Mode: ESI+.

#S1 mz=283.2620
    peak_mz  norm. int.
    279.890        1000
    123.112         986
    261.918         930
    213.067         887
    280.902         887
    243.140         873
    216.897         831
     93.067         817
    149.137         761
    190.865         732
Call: Best ion formula, uncertain: C18H35O2+. Much of the strong signal is not assigned to this ion. Observed at 8.5 min.

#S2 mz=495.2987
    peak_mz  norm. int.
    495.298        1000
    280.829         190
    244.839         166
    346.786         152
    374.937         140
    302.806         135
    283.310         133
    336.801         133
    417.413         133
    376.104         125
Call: Best ion formula, uncertain: C33H39N2O2+. Much of the strong signal is not assigned to this ion. Observed at 8.6 min.

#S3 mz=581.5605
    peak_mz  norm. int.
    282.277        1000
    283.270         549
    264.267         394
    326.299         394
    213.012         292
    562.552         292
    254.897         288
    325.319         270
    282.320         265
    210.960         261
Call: A weak lead: Cer 36:2;O2, C36H69NO3, [M+NH4]+. Much of the strong signal is not assigned to this ion. Observed at 8.6 min.

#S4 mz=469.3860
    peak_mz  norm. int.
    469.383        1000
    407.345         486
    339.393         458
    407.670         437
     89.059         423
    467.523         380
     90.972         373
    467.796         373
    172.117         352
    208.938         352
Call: Best ion formula, uncertain: C26H54NaO5+. Another ion of the same compound would help confirm this. Much of the strong signal is not assigned to this ion. Observed at 8.7 min.

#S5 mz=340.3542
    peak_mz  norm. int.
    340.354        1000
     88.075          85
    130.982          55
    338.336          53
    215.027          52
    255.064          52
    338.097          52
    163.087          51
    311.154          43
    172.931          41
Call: Best ion formula, uncertain: C22H46NO+. This scan alone may not settle the call. Observed at 8.8 min.

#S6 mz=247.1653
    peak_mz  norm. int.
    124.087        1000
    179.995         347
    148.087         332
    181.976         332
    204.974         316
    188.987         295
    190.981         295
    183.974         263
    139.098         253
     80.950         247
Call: Best ion formula, uncertain: C12H19N6+. This spectrum alone may not be enough to confirm it. Much of the strong signal is not assigned to this ion. Observed at 8.9 min.

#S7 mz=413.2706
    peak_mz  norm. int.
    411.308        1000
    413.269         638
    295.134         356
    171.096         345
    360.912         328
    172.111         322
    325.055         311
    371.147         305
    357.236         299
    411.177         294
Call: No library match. No formula scored well. Low-mass fragments fit 172.111 C12H14N+. Observed at 8.9 min.

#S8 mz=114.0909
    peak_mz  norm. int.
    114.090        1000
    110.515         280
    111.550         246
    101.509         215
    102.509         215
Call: Best ion formula, uncertain: C6H12NO+. This scan alone may not settle the call. Observed at 9.0 min.

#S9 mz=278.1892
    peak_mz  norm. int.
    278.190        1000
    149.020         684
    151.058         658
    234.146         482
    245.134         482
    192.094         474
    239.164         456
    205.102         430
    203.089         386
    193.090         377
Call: Best ion formula, uncertain: C20H24N+. This scan alone may not settle the call. Much of the strong signal is not assigned to this ion. Observed at 9.1 min.

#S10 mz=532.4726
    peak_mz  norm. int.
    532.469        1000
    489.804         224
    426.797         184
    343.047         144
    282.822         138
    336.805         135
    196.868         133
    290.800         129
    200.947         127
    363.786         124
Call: Best ion formula, uncertain: C32H63NNaO3+. Another ion of the same compound would help confirm this. Much of the strong signal is not assigned to this ion. Observed at 9.2 min.

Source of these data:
Sample origin: Homo sapiens
Mass spectrometer: maXis
This injection: extract: ethanol-water (1:1); method: C18 reverse phase, ESI positive, maXis Impact HD; material: skin swab, pinky finger
Title: Forensic study, swabs of hands and objects, 80 volunteers.
